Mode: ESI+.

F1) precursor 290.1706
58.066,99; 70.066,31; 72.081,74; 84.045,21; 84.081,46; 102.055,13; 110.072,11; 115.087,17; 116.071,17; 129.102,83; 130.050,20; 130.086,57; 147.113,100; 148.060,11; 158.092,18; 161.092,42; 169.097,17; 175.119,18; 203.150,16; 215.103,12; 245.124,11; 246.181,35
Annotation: Best ion formula, uncertain: C12H24N3O5+. The call may need more than this one scan. (p = 0.82) The spectrum may be mixed. Observed at 495 s. CE 35.
Peaks:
  246.181: C11H24N3O3+ loss of CO2
  215.103: C9H15N2O4+ loss of C3H9NO
  169.097: C8H13N2O2+
  161.092: C6H13N2O3+
  158.092: C6H12N3O2+
  148.060: C5H10NO4+
  147.113: C6H15N2O2+
  130.086: C6H12NO2+
  130.050: C5H8NO3+
  129.102: C6H13N2O+
  116.071: C5H10NO2+
  115.087: C5H11N2O+
  110.072: C5H8N3+
  102.055: C4H8NO2+
  84.081: C5H10N+
  84.045: C4H6NO+
  72.081: C4H10N+
  70.066: C4H8N+
  58.066: C3H8N+

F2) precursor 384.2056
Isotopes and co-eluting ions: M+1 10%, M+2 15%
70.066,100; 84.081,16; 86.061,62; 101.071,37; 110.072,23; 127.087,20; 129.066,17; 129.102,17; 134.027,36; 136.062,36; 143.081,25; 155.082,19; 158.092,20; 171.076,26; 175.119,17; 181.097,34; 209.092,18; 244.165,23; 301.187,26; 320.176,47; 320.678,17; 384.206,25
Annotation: C16H27N6O5+; most likely C16H26N6O5 as [M+H]+. No structure assigned. The selected precursor is its M+1 isotope peak. (p = 0.79). Observed at 503 s. CE 35.

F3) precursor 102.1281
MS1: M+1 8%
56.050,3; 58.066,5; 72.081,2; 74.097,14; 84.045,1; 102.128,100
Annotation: Tentatively Triethylamine, CCN(CC)CC (C6H15N, [M+H]+). (p = 0.55). Observed at 492 s. CE 35.
Peaks:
  102.128: C6H16N+ (precursor)
  74.097: C4H12N+ loss of C2H4
  72.081: C4H10N+ loss of C2H6
  58.066: C3H8N+ loss of C3H8
Candidates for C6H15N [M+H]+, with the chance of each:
  Triethylamine, CCN(CC)CC (55%)
  other (45%)

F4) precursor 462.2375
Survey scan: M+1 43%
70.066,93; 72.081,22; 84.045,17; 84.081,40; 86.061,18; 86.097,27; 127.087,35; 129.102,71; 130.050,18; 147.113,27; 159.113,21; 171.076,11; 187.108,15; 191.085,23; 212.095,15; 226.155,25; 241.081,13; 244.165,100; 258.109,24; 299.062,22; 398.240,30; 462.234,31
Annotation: C19H36N5O6S+; most likely C19H35N5O6S as [M+H]+. No structure assigned. This scan alone may not settle the call. (p = 0.72). Observed at 502 s. CE 35.
Peaks:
  398.240: C18H32N5O5+ loss of CH4OS
  258.109: C10H16N3O5+
  244.165: C11H22N3O3+
  226.155: C11H20N3O2+
  191.085: C7H15N2O2S+
  187.108: C8H15N2O3+
  171.076: C7H11N2O3+
  159.113: C7H15N2O2+
  147.113: C6H15N2O2+
  130.050: C5H8NO3+
  129.102: C6H13N2O+
  127.087: C6H11N2O+
  86.097: C5H12N+
  86.061: C4H8NO+
  84.081: C5H10N+
  84.045: C4H6NO+
  72.081: C4H10N+
  70.066: C4H8N+

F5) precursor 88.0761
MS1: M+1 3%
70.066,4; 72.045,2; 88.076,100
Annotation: C4H10NO+; most likely C4H9NO as [M+H]+. No structure assigned. (p = 0.83). Observed at 498 s. CE 35.
Peaks:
  88.076: C4H10NO+ (precursor)
  72.045: C3H6NO+ loss of CH4
  70.066: C4H8N+ loss of H2O

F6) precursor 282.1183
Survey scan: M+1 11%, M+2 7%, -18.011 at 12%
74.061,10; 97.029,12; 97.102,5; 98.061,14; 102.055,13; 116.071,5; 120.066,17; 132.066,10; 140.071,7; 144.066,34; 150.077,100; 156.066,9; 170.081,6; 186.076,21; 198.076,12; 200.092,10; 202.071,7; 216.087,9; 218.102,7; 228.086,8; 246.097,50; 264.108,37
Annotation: Ion formula C10H20NO8+; adduct and structure open. (p = 0.93). Observed at 493 s. CE 35.
Peaks:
  264.108: C10H18NO7+ loss of H2O
  246.097: C10H16NO6+ loss of 2 H2O
  228.086: C10H14NO5+ loss of 3 H2O
  218.102: C9H16NO5+ loss of CH2O2 + H2O
  216.087: C9H14NO5+ loss of CH6O3
  202.071: C8H12NO5+ loss of C2H8O3
  200.092: C9H14NO4+ loss of CH6O4
  198.076: C9H12NO4+ loss of CH8O4
  186.076: C8H12NO4+ loss of C2H8O4
  170.081: C8H12NO3+
  156.066: C7H10NO3+
  144.066: C6H10NO3+
  140.071: C7H10NO2+
  132.066: C5H10NO3+
  120.066: C4H10NO3+
  116.071: C5H10NO2+
  102.055: C4H8NO2+
  98.061: C5H8NO+
  97.102: C7H13+
  97.029: C5H5O2+
  74.061: C3H8NO+

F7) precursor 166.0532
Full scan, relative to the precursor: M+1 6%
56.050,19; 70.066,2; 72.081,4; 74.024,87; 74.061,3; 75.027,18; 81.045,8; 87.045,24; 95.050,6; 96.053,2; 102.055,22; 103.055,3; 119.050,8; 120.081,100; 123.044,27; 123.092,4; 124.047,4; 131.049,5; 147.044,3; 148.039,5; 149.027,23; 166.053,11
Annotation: Likely Methionine sulfoxide, C[S+]([O-])CCC(N)C(=O)O (C5H11NO3S, [M+H]+). (p = 0.74). Observed at 490 s. CE 35.
Peaks:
  166.053: C5H12NO3S+ (precursor)
  149.027: C5H9O3S+ loss of NH3
  102.055: C4H8NO2+ loss of CH4OS
  87.045: C4H7O2+ loss of CH5NOS
  74.024: C2H4NO2+ loss of C3H8OS
  56.050: C3H6N+
Candidates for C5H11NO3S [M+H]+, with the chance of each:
  Methionine sulfoxide, C[S+]([O-])CCC(N)C(=O)O (74%)
  other (26%)

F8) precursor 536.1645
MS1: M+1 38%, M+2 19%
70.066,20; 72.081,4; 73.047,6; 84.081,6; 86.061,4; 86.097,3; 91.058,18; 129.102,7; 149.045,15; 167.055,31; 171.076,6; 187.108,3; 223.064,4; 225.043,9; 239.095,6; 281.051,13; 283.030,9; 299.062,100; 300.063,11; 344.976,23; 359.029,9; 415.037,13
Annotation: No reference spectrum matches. No confident formula. Small ions: 171.076 C7H11N2O3+, 149.045 C5H9O5+, 129.102 C6H13N2O+, 84.081 C5H10N+, 70.066 C4H8N+. Commonly read as 70.066 (proline immonium), though other structures fit. Observed at 495 s. CE 35.

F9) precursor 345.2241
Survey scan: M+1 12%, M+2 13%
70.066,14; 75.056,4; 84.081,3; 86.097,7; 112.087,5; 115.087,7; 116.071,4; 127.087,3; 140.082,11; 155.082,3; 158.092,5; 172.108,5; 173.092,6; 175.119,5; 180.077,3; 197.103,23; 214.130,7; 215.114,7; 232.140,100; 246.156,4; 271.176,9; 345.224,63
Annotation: Tentatively Gly-Arg-Ile, CCC(C)C(NC(=O)C(CCCN=C(N)N)NC(=O)CN)C(=O)O or a related isomer (C14H28N6O4, [M+H]+). (p = 0.51). Observed at 499 s. CE 35.
Peaks:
  345.224: C14H29N6O4+ (precursor)
  271.176: C12H23N4O3+ loss of C2H6N2O
  246.156: C9H20N5O3+ loss of C5H9NO
  232.140: C8H18N5O3+
  215.114: C8H15N4O3+
  214.130: C8H16N5O2+
  197.103: C8H13N4O2+
  175.119: C6H15N4O2+
  173.092: C7H13N2O3+
  172.108: C7H14N3O2+
  158.092: C6H12N3O2+
  140.082: C6H10N3O+
  115.087: C5H11N2O+
  112.087: C5H10N3+
  86.097: C5H12N+
  70.066: C4H8N+

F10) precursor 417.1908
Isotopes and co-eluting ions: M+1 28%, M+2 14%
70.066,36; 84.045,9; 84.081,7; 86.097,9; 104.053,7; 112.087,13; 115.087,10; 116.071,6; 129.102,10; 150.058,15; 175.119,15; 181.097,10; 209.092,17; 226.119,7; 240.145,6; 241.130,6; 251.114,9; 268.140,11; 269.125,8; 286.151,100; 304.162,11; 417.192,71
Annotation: Tentatively Glu-Arg-Met, CSCCC(NC(=O)C(CCCN=C(N)N)NC(=O)C(N)CCC(=O)O)C(=O)O or a related isomer (C16H30N6O6S, [M+H-H2O]+). (p = 0.51). Observed at 492 s. CE 35.
Peaks:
  417.192: C16H29N6O5S+ (precursor)
  304.162: C11H22N5O5+
  286.151: C11H20N5O4+
  269.125: C11H17N4O4+
  251.114: C11H15N4O3+
  241.130: C10H17N4O3+
  240.145: C10H18N5O2+
  226.119: C10H16N3O3+
  209.092: C10H13N2O3+
  181.097: C9H13N2O2+
  175.119: C6H15N4O2+
  150.058: C5H12NO2S+
  129.102: C6H13N2O+
  116.071: C5H10NO2+
  115.087: C5H11N2O+
  112.087: C5H10N3+
  104.053: C4H10NS+
  86.097: C5H12N+
  84.081: C5H10N+
  84.045: C4H6NO+
  70.066: C4H8N+
Candidates, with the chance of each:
  Glu-Arg-Met, CSCCC(NC(=O)C(CCCN=C(N)N)NC(=O)C(N)CCC(=O)O)C(=O)O as [M+H-H2O]+ (28%)
  CSCCC(NC(=O)C(CCCNC(=N)N)NC(=O)C1CCC(=O)N1)C(=O)O as [M+H]+ (in silico) (4%)
  other (68%)

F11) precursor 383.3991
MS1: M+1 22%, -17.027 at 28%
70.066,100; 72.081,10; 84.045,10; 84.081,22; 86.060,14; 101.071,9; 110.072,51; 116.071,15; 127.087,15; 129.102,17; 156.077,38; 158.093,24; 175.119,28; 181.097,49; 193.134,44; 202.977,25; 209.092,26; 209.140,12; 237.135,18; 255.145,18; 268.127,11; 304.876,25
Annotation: Ion formula C24H51N2O+; adduct and structure open. Another ion of the same compound would help confirm this. Observed at 494 s. CE 35.

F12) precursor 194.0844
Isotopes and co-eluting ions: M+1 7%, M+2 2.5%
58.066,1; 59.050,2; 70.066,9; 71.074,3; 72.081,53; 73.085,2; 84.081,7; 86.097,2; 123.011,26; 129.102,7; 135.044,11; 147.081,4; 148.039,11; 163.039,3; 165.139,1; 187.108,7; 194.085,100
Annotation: Best ion formula, uncertain: C7H16NO3S+. (p = 0.77). Observed at 496 s. CE 35.
Peaks:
  194.085: C7H16NO3S+ (precursor)
  123.011: C3H7O3S+ loss of C4H9N
  84.081: C5H10N+
  72.081: C4H10N+
  70.066: C4H8N+

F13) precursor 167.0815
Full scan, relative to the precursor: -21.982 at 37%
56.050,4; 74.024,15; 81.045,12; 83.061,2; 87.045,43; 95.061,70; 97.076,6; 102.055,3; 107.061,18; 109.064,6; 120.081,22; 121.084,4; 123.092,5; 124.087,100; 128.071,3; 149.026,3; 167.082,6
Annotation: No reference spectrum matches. No confident formula. Precursor loses C2H4O2 to 107.061. Small ions: 120.081 C8H10N+, 107.061 C6H7N2+, 97.076 C5H9N2+, 95.061 C5H7N2+, 87.045 C4H7O2+, 81.045 C4H5N2+, 74.024 C2H4NO2+. Commonly read as 120.081 (phenylalanine immonium), though other structures fit. Observed at 490 s. CE 35.

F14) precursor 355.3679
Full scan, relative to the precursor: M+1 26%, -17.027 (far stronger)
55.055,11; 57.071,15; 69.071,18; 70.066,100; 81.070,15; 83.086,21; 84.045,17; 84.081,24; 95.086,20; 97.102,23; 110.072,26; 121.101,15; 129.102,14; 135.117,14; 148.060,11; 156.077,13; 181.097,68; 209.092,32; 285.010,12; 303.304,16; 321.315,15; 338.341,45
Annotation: Tentatively the lipid FA 22:1 amide (C22H43NO, [M+NH4]+). This scan alone may not settle the call. (p = 0.73). Observed at 499 s. CE 35.
Peaks:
  135.117: C10H15+
  129.102: C6H13N2O+
  121.101: C9H13+
  97.102: C7H13+
  95.086: C7H11+
  84.081: C5H10N+
  84.045: C4H6NO+
  83.086: C6H11+
  81.070: C6H9+
  70.066: C4H8N+
  69.071: C5H9+
  57.071: C4H9+
  55.055: C4H7+

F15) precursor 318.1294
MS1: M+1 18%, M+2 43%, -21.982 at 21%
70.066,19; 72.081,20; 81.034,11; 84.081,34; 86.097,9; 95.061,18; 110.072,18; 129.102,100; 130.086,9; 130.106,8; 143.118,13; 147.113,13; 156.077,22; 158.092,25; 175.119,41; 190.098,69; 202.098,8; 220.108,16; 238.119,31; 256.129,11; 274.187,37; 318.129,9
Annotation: C12H20N3O7+; most likely C12H19N3O7 as [M+H]+. No structure assigned. This scan alone may not settle the call. (p = 0.92). Observed at 494 s. CE 35.
Peaks:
  318.129: C12H20N3O7+ (precursor)
  256.129: C11H18N3O4+ loss of CH2O3
  238.119: C11H16N3O3+ loss of CH4O4
  220.108: C11H14N3O2+ loss of CH6O5
  202.098: C11H12N3O+
  190.098: C10H12N3O+
  158.092: C6H12N3O2+
  156.077: C6H10N3O2+
  147.113: C6H15N2O2+
  143.118: C7H15N2O+
  130.086: C6H12NO2+
  129.102: C6H13N2O+
  110.072: C5H8N3+
  95.061: C5H7N2+
  86.097: C5H12N+
  84.081: C5H10N+
  81.034: C5H5O+
  72.081: C4H10N+
  70.066: C4H8N+
Candidates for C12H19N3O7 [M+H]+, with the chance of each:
  <small>D</small>-Fructose-<small>L</small>-histidine, O=C(O)C(Cc1cnc[nH]1)NCC(=O)C(O)C(O)C(O)CO (18%)
  N-(1-Deoxy-1-fructosyl)histidine, O=C(O)C(Cc1c[nH]cn1)NCC1(O)OC(CO)C(O)C1O (11%)
  O=C(O)C(Cc1cnc[nH]1)NCC1(O)OCC(O)C(O)C1O (4%)
  other (67%)

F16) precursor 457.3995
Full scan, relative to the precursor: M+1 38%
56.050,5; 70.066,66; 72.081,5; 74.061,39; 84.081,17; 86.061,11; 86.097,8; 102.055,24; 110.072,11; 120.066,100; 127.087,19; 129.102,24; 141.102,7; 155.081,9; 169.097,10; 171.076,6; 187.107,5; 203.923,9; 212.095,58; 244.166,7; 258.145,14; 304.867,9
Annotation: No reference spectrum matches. Formula candidates: C26H53N2O4+ (score 0.61, explains 79%). If right, neutral C26H52N2O4, [M+H]+. If C26H53N2O4+: main product ions: 187.107 C8H15N2O3+, 171.076 C7H11N2O3+, 169.097 C8H13N2O2+, 155.081 C7H11N2O2+, 141.102 C7H13N2O+, 129.102 C6H13N2O+, 127.087 C6H11N2O+, 120.066 C4H10NO3+, 102.055 C4H8NO2+, 86.097 C5H12N+, 86.061 C4H8NO+, 84.081 C5H10N+, 74.061 C3H8NO+, 72.081 C4H10N+, 70.066 C4H8N+, 56.050 C3H6N+. Observed at 500 s. CE 35.

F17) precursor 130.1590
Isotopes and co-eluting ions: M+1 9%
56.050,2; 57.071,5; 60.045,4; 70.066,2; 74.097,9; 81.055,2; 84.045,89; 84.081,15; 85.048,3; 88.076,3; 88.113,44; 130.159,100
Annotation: Ion formula C8H20N+; adduct and structure open. Observed at 499 s. CE 35.

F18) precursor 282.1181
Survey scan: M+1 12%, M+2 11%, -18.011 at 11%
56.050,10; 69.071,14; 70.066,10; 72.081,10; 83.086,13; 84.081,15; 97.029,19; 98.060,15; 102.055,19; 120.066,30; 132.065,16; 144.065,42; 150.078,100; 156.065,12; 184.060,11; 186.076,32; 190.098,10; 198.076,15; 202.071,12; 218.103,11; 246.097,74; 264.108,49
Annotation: Ion formula C10H20NO8+; adduct and structure open. (p = 0.93). Observed at 504 s. CE 35.
Peaks:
  264.108: C10H18NO7+ loss of H2O
  246.097: C10H16NO6+ loss of 2 H2O
  218.103: C9H16NO5+ loss of CH2O2 + H2O
  202.071: C8H12NO5+ loss of C2H8O3
  198.076: C9H12NO4+ loss of CH8O4
  186.076: C8H12NO4+ loss of C2H8O4
  184.060: C8H10NO4+ loss of C2H10O4
  156.065: C7H10NO3+
  144.065: C6H10NO3+
  132.065: C5H10NO3+
  120.066: C4H10NO3+
  102.055: C4H8NO2+
  98.060: C5H8NO+
  97.029: C5H5O2+
  84.081: C5H10N+
  83.086: C6H11+
  72.081: C4H10N+
  70.066: C4H8N+
  69.071: C5H9+
  56.050: C3H6N+

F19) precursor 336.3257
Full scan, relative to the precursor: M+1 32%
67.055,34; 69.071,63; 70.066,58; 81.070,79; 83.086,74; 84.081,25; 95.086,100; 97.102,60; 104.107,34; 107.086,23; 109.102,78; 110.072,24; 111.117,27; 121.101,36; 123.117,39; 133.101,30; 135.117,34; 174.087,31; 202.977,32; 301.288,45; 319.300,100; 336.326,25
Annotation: C22H42NO+; most likely C22H41NO as [M+H]+. No structure assigned. (p = 0.90). Observed at 500 s. CE 35.
Peaks:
  336.326: C22H42NO+ (precursor)
  319.300: C22H39O+ loss of NH3
  135.117: C10H15+
  133.101: C10H13+
  123.117: C9H15+
  121.101: C9H13+
  111.117: C8H15+
  109.102: C8H13+
  107.086: C8H11+
  104.107: C5H14NO+
  97.102: C7H13+
  95.086: C7H11+
  84.081: C5H10N+
  83.086: C6H11+
  81.070: C6H9+
  70.066: C4H8N+
  69.071: C5H9+
  67.055: C5H7+

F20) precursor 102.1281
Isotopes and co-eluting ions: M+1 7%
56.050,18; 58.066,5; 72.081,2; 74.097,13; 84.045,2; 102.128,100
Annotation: Best ion formula, uncertain: C6H16N+. (p = 0.63). Observed at 502 s. CE 35.
Peaks:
  102.128: C6H16N+ (precursor)
  74.097: C4H12N+ loss of C2H4
  72.081: C4H10N+ loss of C2H6
  58.066: C3H8N+ loss of C3H8
Candidates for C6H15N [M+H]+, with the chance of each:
  Triethylamine, CCN(CC)CC (49%)
  other (51%)

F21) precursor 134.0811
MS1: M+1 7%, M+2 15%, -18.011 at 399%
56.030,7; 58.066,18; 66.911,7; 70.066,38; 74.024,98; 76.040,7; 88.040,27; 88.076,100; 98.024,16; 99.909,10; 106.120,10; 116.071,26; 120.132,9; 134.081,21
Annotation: Tentatively 2-amino-4-hydroxypentanoic acid, CC(O)CC(N)C(=O)O (C5H11NO3, [M+H]+). (p = 0.60). Observed at 492 s. CE 35.
Peaks:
  134.081: C5H12NO3+ (precursor)
  116.071: C5H10NO2+ loss of H2O
  88.076: C4H10NO+ loss of CH2O2
  88.040: C3H6NO2+ loss of C2H6O
  76.040: C2H6NO2+ loss of C3H6O
  74.024: C2H4NO2+ loss of C3H8O
  70.066: C4H8N+ loss of CH2O2 + H2O
  58.066: C3H8N+ loss of C2H4O3
Candidates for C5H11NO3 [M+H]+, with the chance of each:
  2-amino-4-hydroxypentanoic acid, CC(O)CC(N)C(=O)O (60%)
  CCC(O)C(N)C(=O)O (4%)
  2-Amino-4-hydroxy-3-methylbutanoic acid, CC(CO)C(N)C(=O)O (3%)
  other (33%)

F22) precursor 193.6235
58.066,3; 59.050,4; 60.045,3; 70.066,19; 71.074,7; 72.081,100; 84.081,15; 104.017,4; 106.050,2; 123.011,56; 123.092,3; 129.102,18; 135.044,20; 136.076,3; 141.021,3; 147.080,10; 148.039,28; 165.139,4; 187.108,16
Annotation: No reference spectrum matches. No confident formula. The spectrum may be mixed. Observed at 492 s. CE 35.

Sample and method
Sample origin: Bacteroides thetaiotaomicron
Acquired on: Thermo Q-Exactive HF
Time: 24 h
Material: microbial cells
Treatment: 13C-labelled inulin tracer
Method: HILIC-HRMS
Strain: ATCC 29148
Sample: sample source: Bacteroides thetaiotaomicron cells
Study: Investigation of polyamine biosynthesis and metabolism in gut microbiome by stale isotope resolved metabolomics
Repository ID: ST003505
